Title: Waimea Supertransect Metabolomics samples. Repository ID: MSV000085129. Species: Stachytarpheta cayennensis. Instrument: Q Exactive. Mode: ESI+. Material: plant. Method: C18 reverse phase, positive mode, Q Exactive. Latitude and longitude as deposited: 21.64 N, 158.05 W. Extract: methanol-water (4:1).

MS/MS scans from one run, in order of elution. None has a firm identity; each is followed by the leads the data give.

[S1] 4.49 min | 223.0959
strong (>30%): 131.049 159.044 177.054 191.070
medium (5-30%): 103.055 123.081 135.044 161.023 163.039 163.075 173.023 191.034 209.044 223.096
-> Ion C12H15O4+, likely [M+H]+ of C12H14O4; structure open.
Annotated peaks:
- 223.096 = C12H15O4+ precursor
- 191.070 = C11H11O3+ (CH4O lost)
- 177.054 = C10H9O3+ (C2H6O lost)
- 163.075 = C10H11O2+ (C2H4O2 lost)
- 163.039 = C9H7O3+ (C3H8O lost)
- 161.023 = C9H5O3+ (C3H10O lost)
- 159.044 = C10H7O2+ (C2H8O2 lost)
- 135.044 = C8H7O2+ (C4H8O2 lost)
- 131.049 = C9H7O+ (C3H8O3 lost)
- 123.081 = C8H11O+
- 103.055 = C8H7+
Structure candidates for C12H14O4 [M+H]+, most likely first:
- dimethyl 2-benzylpropanedioate, COC(=O)C(Cc1ccccc1)C(=O)OC, p=0.06
- dimethyl 3,3a,6,6a-tetrahydropentalene-1,4-dicarboxylate, COC(=O)C1=CCC2C(C(=O)OC)=CCC12, p=0.04
- other, p=0.90

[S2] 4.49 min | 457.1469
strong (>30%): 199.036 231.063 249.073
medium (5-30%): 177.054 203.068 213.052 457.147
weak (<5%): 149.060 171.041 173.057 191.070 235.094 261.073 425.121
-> Ion C22H26NaO9+, likely [M+Na]+ of C22H26O9; structure open.
Annotated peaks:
- 457.147 = C22H26NaO9+ precursor
- 425.121 = C21H22NaO8+ (CH4O lost)
- 261.073 = C12H14NaO5+
- 249.073 = C11H14NaO5+
- 231.063 = C11H12NaO4+
- 213.052 = C11H10NaO3+
- 203.068 = C10H12NaO3+
- 199.036 = C10H8NaO3+
- 177.054 = C10H9O3+
- 173.057 = C9H10NaO2+

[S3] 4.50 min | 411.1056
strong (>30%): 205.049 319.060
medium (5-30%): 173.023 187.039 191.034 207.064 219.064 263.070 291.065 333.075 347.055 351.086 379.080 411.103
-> Ion formula probably C22H19O8+.
Annotated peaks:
- 347.055 = C20H11O6+ (C2H8O2 lost)
- 333.075 = C20H13O5+ (C2H6O3 lost)
- 319.060 = C19H11O5+ (C3H8O3 lost)
- 291.065 = C18H11O4+
- 263.070 = C17H11O3+
- 205.049 = C11H9O4+
- 191.034 = C10H7O4+
- 187.039 = C11H7O3+

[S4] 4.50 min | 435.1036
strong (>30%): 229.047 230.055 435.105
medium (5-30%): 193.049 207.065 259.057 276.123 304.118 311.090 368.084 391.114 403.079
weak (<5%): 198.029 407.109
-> Ion formula probably C22H20NaO8+. A better scan would help confirm this.
Annotated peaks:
- 435.105 = C22H20NaO8+ precursor
- 403.079 = C21H16NaO7+ (CH4O lost)
- 311.090 = C16H16NaO5+
- 259.057 = C12H12NaO5+
- 230.055 = C11H11NaO4+•
- 229.047 = C11H10NaO4+
- 207.065 = C11H11O4+
- 193.049 = C10H9O4+

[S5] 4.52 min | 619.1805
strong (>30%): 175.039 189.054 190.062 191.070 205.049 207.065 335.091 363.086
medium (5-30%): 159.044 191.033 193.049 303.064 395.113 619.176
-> Ion formula probably C33H31O12+. This ion alone may not settle the call.
Annotated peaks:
- 619.176 = C33H31O12+ precursor
- 395.113 = C22H19O7+
- 363.086 = C21H15O6+
- 207.065 = C11H11O4+
- 205.049 = C11H9O4+
- 193.049 = C10H9O4+
- 191.070 = C11H11O3+
- 191.033 = C10H7O4+
- 190.062 = C11H10O3+•
- 189.054 = C11H9O3+
- 175.039 = C10H7O3+
- 159.044 = C10H7O2+

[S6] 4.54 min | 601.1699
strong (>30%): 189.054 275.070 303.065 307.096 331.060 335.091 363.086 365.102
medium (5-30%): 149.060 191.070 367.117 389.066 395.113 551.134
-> Ion formula probably C33H29O11+.
Annotated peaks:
- 551.134 = C32H23O9+ (CH6O2 lost)
- 395.113 = C22H19O7+
- 389.066 = C22H13O7+
- 367.117 = C21H19O6+
- 365.102 = C21H17O6+
- 363.086 = C21H15O6+
- 335.091 = C20H15O5+
- 331.060 = C20H11O5+
- 303.065 = C19H11O4+
- 191.070 = C11H11O3+
- 189.054 = C11H9O3+
- 149.060 = C9H9O2+

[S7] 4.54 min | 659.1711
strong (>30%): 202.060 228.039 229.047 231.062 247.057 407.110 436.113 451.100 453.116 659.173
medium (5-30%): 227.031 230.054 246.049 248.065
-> Ion C33H32NaO13+, likely [M+Na]+ of C33H32O13; structure open.
Annotated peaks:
- 659.173 = C33H32NaO13+ precursor
- 453.116 = C22H22NaO9+
- 451.100 = C22H20NaO9+
- 436.113 = C22H21NaO8+•
- 407.110 = C21H20NaO7+
- 231.062 = C11H12NaO4+
- 229.047 = C11H10NaO4+
- 228.039 = C11H9NaO4+•
- 227.031 = C11H8NaO4+
- 202.060 = C10H11NaO3+•

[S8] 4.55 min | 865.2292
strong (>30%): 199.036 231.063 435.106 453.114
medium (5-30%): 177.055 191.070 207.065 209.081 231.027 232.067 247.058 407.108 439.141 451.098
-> Ion formula probably C44H42NaO17+. This ion alone may not settle the call.
Annotated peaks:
- 453.114 = C31H17O4+
- 439.141 = C24H23O8+
- 435.106 = C22H20NaO8+
- 247.058 = C11H12NaO5+
- 231.063 = C11H12NaO4+
- 231.027 = C10H8NaO5+
- 209.081 = C11H13O4+
- 207.065 = C11H11O4+
- 199.036 = C10H8NaO3+
- 191.070 = C11H11O3+
- 177.055 = C10H9O3+

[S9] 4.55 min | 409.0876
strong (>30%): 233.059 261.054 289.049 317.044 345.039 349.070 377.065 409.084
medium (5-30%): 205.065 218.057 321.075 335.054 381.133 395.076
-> Formula candidates: C20H18NaO8+ 0.18. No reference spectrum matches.

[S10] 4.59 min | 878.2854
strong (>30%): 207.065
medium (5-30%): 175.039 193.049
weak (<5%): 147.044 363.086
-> Ion formula probably C44H48NO18+. This ion alone may not settle the call.
Annotated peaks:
- 207.065 = C11H11O4+
- 193.049 = C10H9O4+
- 175.039 = C10H7O3+
- 147.044 = C9H7O2+

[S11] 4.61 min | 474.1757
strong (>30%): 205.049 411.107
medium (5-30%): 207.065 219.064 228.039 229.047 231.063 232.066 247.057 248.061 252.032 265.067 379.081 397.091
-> Ion C24H28NO9+, likely [M+NH4]+ of C24H24O9; structure open.
Annotated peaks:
- 411.107 = C22H19O8+ (C2H9NO lost)
- 397.091 = C21H17O8+ (C3H11NO lost)
- 232.066 = C5H14NO9+
- 207.065 = C11H11O4+
- 205.049 = C11H9O4+

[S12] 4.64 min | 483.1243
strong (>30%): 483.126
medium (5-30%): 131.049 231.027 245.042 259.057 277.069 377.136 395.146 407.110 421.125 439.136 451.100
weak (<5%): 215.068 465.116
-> Ion formula probably C23H24NaO10+.
Annotated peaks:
- 483.126 = C23H24NaO10+ precursor
- 465.116 = C23H22NaO9+ (H2O lost)
- 451.100 = C22H20NaO9+ (CH4O lost)
- 439.136 = C22H24NaO8+ (CO2 lost)
- 421.125 = C22H22NaO7+ (CH2O3 lost)
- 407.110 = C21H20NaO7+ (C2H4O3 lost)
- 395.146 = C21H24NaO6+ (C2O4 lost)
- 377.136 = C21H22NaO5+
- 277.069 = C12H14NaO6+
- 259.057 = C12H12NaO5+
- 245.042 = C11H10NaO5+
- 231.027 = C10H8NaO5+
- 215.068 = C11H12NaO3+
- 131.049 = C9H7O+

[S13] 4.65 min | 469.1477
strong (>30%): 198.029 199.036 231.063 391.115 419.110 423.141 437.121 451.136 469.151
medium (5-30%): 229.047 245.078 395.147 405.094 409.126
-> Formula candidates: C18H30O12P+ 0.34; C23H26NaO9+ 0.15. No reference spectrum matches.

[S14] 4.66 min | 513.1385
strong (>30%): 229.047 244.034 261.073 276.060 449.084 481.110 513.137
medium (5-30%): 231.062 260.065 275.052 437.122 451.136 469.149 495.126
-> Ion formula probably C24H26NaO11+.
Annotated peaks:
- 513.137 = C24H26NaO11+ precursor
- 495.126 = C24H24NaO10+ (H2O lost)
- 481.110 = C23H22NaO10+ (CH4O lost)
- 469.149 = C23H26NaO9+ (CO2 lost)
- 451.136 = C23H24NaO8+ (CH2O3 lost)
- 437.122 = C22H22NaO8+ (C2H4O3 lost)
- 276.060 = C12H13NaO6+•
- 275.052 = C12H12NaO6+
- 261.073 = C12H14NaO5+
- 260.065 = C12H13NaO5+•
- 244.034 = C11H9NaO5+•
- 231.062 = C11H12NaO4+
- 229.047 = C11H10NaO4+

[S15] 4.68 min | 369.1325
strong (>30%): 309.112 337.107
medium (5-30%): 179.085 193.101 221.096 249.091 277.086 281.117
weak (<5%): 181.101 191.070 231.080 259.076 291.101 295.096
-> Ion C21H21O6+, likely [M+H]+ of C21H20O6; structure open.
Annotated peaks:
- 337.107 = C20H17O5+ (CH4O lost)
- 309.112 = C19H17O4+ (C2H4O2 lost)
- 281.117 = C18H17O3+ (C3H4O3 lost)
- 277.086 = C18H13O3+ (C3H8O3 lost)
- 249.091 = C17H13O2+
- 231.080 = C17H11O+
- 221.096 = C16H13O+
- 193.101 = C15H13+
- 191.070 = C11H11O3+
- 181.101 = C14H13+
- 179.085 = C14H11+
